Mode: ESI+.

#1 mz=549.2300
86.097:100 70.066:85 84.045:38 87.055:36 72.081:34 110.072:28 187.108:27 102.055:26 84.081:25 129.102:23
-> Low-mass fragments fit 110.072 C5H8N3+, 102.055 C4H8NO2+, 87.055 C3H7N2O+, 86.097 C5H12N+, 84.081 C5H10N+, 84.045 C4H6NO+, 72.081 C4H10N+, 70.066 C4H8N+. Ranked ion formulas (unconfirmed): C24H33N6O9+ (96% of fragment height). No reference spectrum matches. Retention 2.0 min.

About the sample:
Source: Mus musculus
Acquired on: Q Exactive
Preparation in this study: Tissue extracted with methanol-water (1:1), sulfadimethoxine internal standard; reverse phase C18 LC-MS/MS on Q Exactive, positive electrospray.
Extract: methanol-water (1:1)
Method: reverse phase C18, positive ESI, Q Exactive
Title: ABX 3D Mouse Plates 1-16
MassIVE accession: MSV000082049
